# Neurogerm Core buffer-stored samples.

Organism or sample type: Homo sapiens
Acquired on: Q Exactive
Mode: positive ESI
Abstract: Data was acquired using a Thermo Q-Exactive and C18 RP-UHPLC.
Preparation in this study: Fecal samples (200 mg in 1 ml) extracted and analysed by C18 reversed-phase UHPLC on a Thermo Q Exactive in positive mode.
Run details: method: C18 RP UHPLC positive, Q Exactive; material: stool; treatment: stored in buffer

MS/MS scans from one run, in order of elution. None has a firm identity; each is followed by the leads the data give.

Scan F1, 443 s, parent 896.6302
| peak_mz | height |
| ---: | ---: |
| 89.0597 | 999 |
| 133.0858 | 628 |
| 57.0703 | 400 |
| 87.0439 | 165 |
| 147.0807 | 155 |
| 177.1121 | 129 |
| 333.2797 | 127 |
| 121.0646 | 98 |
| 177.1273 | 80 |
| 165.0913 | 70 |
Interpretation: Small ions: 89.0597 C4H9O2+, 87.0439 C4H7O2+, 57.0703 C4H9+. Commonly read as 89.0597 (polyethylene glycol unit), though other structures fit.

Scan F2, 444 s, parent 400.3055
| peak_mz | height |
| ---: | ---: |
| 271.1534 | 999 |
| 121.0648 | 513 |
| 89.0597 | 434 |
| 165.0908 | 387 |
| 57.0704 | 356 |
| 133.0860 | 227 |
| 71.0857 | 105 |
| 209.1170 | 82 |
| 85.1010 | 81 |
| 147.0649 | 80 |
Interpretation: Likely Triton X-45(n=4), CC(C)(C)CC(C)(C)c1ccc(OCCOCCOCCOCCO)cc1 (C22H38O5, [M+NH4]+). Likely class: Benzene and substituted derivatives.
Fragment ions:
  57.0704 = C4H9+ (piece *C(C)(C)C)
  71.0857 = C5H11+ (piece *CC(C)(C)C)
  85.1010 = C6H13+
  121.0648 = C8H9O+
  147.0649 = C6H11O4+
  165.0908 = C10H13O2+
  209.1170 = C12H17O3+ (loss of C10H25NO2)
  271.1534 = C14H23O5+ (piece *c1ccc(OCCOCCOCCOCCO)cc1)
Structure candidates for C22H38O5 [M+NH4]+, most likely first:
  Triton X-45(n=4), CC(C)(C)CC(C)(C)c1ccc(OCCOCCOCCOCCO)cc1 (0.78)
  none of these (0.22)

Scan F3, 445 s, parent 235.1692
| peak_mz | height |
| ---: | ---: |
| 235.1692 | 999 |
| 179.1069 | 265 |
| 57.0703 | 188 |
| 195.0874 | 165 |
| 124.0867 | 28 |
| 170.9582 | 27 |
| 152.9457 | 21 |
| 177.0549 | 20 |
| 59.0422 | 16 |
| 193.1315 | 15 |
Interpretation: C15H23O2+; most likely C15H22O2 as [M+H]+. No structure assigned. This scan alone may not settle the call.
Fragment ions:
  57.0703 = C4H9+ (loss of C11H14O2)
  179.1069 = C11H15O2+ (loss of C4H8)
  235.1692 = C15H23O2+ (precursor)
Structure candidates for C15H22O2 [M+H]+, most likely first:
  3,5-Ditert-butyl-4-hydroxybenzaldehyde, CC(C)(C)c1cc(C=O)cc(C(C)(C)C)c1O (0.32)
  3,5-Di-tert-butylsalicylaldehyde, CC(C)(C)c1cc(C=O)c(O)c(C(C)(C)C)c1 (0.08)
  butan-2-yl 4-tert-butylbenzoate, CCC(C)OC(=O)c1ccc(C(C)(C)C)cc1 (0.04)
  2-methylpropyl 4-butylbenzoate, CCCCc1ccc(C(=O)OCC(C)C)cc1 (0.03)
  none of these (0.53)

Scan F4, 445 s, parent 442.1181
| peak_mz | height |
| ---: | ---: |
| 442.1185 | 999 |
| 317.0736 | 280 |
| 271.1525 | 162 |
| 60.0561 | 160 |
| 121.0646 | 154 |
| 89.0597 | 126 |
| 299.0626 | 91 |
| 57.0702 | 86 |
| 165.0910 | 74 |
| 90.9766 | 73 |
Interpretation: Likely Dolutegravir, CC1CCOC2Cn3cc(C(=O)NCc4ccc(F)cc4F)c(=O)c(O)c3C(=O)N12 (C20H19F2N3O5, [M+Na]+).
Fragment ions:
  57.0702 = C4H9+
  121.0646 = C8H9O+
  165.0910 = C10H13O2+
  442.1185 = C20H19F2N3NaO5+ (precursor)
Structure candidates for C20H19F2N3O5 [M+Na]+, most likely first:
  Dolutegravir, CC1CCOC2Cn3cc(C(=O)NCc4ccc(F)cc4F)c(=O)c(O)c3C(=O)N12 (0.79)
  none of these (0.21)

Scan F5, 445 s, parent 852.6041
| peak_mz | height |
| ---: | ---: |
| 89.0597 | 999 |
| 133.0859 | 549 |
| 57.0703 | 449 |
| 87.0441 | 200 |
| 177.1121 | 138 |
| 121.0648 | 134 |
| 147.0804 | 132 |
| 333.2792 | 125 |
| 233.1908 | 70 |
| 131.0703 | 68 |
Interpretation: Small ions: 133.0859 C6H13O3+, 131.0703 C6H11O3+, 121.0648 C8H9O+, 89.0597 C4H9O2+, 87.0441 C4H7O2+, 57.0703 C4H9+. Commonly read as 133.0859 (polyethylene glycol unit), 89.0597 (polyethylene glycol unit), though other structures fit.

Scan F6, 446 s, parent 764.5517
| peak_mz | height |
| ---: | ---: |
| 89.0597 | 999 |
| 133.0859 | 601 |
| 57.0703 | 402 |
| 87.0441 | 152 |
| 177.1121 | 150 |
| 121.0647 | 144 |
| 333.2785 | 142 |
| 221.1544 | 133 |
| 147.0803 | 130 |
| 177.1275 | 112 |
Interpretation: C40H78NO12+; most likely C40H74O12 as [M+NH4]+. No structure assigned. Likely class: Benzene and substituted derivatives.
Fragment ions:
  57.0703 = C4H9+
  87.0441 = C4H7O2+
  89.0597 = C4H9O2+
  121.0647 = C8H9O+
  133.0859 = C6H13O3+
  147.0803 = C10H11O+
  177.1121 = C8H17O4+
  177.1275 = C12H17O+
  221.1544 = C14H21O2+
  333.2785 = C22H37O2+

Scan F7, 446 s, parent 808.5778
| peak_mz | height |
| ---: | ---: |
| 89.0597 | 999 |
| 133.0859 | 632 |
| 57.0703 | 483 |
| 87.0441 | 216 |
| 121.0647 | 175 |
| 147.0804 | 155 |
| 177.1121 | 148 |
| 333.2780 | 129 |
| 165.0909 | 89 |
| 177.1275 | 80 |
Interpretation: C42H82NO13+; most likely C42H78O13 as [M+NH4]+. No structure assigned.
Fragment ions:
  57.0703 = C4H9+
  87.0441 = C4H7O2+
  89.0597 = C4H9O2+
  121.0647 = C8H9O+
  133.0859 = C6H13O3+
  147.0804 = C10H11O+
  165.0909 = C10H13O2+
  177.1121 = C8H17O4+
  177.1275 = C12H17O+
  333.2780 = C22H37O2+

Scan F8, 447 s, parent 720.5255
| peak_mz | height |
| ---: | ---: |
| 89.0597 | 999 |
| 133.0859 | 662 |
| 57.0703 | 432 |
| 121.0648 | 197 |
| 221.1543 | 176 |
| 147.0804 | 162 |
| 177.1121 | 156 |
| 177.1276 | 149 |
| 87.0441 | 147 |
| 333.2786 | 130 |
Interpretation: Ion formula probably C38H74NO11+.
Fragment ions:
  57.0703 = C4H9+
  87.0441 = C4H7O2+
  121.0648 = C8H9O+
  147.0804 = C10H11O+
  177.1276 = C12H17O+
  221.1543 = C14H21O2+
  333.2786 = C22H37O2+
Structure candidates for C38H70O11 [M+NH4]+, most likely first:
  CCCCCCCCCCCCc1ccc(OCCOCCOCCOCCOCCOCCOCCOCCOCCOCCO)cc1 (in silico) (0.22)
  none of these (0.78)

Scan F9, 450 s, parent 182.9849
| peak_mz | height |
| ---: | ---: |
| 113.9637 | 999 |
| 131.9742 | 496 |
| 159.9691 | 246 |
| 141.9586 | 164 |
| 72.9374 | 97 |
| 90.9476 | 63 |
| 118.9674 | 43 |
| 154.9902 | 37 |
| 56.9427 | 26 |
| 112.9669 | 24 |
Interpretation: Likely inorganic or metal-containing ion.

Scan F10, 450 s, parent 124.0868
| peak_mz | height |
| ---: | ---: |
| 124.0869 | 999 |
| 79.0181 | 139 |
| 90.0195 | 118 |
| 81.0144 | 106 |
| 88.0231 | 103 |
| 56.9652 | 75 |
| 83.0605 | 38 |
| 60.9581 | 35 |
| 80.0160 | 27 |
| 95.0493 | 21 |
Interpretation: Ion formula probably C6H10N3+.

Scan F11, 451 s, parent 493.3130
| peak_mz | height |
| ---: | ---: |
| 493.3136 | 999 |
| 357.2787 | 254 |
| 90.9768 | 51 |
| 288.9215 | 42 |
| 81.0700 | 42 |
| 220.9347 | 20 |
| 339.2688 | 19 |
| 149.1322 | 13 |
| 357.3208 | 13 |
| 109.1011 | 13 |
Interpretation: Likely CC(C)(C)CC(C)(C)c1ccc(OCCOCCOCCOCCOCCOCCO)cc1 (C26H46O7, [M+Na]+). Likely class: Benzene and substituted derivatives. This ion alone may not settle the call.
Fragment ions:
  81.0700 = C6H9+
  109.1011 = C8H13+
  149.1322 = C11H17+
  339.2688 = C24H35O+ (loss of C2H11NaO6)
  357.2787 = C24H37O2+ (loss of C2H9NaO5)
  493.3136 = C26H46NaO7+ (precursor)

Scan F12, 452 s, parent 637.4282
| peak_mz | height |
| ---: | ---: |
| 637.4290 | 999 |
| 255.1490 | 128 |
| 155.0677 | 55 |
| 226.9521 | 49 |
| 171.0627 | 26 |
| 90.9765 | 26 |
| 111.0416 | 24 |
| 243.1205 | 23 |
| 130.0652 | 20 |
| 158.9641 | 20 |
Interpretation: The ion is C34H62NaO9+. This ion alone may not settle the call.

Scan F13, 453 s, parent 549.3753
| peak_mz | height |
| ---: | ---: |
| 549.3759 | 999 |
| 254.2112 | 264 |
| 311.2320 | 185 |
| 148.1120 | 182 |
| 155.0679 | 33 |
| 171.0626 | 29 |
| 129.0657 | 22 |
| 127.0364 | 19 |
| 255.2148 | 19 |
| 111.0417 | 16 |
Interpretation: The ion is C30H54NaO7+. This ion alone may not settle the call.

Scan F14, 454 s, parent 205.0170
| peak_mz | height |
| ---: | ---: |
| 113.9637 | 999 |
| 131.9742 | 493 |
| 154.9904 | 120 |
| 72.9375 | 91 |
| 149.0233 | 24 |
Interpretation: Likely inorganic or metal-containing ion.

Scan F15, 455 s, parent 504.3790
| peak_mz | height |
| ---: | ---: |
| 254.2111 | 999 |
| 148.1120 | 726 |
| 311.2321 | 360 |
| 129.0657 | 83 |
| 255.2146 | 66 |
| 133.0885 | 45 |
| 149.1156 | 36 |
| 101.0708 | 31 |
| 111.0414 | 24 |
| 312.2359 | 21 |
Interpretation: Small ions: 148.1120 C10H14N+, 129.0657 C5H9N2O2+. Formula candidates: C29H50N3O4+ (83% of fragment height).
